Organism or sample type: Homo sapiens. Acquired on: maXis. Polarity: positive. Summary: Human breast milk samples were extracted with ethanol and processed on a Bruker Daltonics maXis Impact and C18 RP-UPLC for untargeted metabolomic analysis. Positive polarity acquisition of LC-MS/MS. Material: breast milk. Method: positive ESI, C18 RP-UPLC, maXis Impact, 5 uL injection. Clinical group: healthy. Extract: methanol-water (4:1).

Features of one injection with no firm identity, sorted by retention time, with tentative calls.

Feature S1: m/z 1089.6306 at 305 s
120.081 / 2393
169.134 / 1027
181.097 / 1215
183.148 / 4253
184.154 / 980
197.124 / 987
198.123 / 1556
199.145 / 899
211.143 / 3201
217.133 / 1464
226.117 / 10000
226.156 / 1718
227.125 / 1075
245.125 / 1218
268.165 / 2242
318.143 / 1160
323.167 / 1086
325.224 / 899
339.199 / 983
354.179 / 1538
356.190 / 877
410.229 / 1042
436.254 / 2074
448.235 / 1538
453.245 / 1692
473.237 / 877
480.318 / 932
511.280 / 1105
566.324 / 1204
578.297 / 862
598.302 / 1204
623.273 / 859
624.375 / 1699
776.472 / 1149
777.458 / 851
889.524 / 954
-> Low-mass fragments fit 169.134 C9H17N2O+, 120.081 C8H10N+. Possible markers: 120.081 (phenylalanine immonium).

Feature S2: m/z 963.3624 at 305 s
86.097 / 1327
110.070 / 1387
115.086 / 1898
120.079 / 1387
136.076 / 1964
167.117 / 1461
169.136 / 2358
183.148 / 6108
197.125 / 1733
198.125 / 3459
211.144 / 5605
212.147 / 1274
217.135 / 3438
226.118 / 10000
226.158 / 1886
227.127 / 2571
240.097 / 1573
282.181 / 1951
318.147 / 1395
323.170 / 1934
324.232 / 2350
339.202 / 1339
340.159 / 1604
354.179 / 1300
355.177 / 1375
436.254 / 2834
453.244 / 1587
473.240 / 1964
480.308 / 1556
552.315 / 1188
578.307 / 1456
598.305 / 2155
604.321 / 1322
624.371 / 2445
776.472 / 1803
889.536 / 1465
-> Low-mass fragments fit 115.086 C5H11N2O+, 110.070 C5H8N3+, 86.097 C5H12N+.

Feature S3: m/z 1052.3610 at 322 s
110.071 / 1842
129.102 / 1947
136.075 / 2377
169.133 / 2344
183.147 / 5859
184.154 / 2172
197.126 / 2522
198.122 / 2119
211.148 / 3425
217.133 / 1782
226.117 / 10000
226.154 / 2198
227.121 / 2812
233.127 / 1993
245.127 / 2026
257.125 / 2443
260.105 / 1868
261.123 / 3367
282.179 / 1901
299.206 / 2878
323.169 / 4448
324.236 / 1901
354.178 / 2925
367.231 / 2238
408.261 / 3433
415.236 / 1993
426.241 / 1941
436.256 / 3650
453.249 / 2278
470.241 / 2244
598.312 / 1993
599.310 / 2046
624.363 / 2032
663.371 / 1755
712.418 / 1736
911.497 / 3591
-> Low-mass fragments fit 169.133 C9H17N2O+, 110.071 C5H8N3+. Possible markers: 110.071 (histidine immonium).

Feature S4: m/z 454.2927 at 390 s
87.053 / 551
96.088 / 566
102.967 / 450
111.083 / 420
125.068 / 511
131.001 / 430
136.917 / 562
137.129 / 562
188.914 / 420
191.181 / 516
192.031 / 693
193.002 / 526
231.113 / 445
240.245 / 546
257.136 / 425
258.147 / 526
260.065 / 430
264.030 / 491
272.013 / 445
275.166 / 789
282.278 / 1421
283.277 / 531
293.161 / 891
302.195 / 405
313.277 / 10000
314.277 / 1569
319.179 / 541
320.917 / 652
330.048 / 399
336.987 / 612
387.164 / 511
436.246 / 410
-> The ion is C21H45NO7P+.
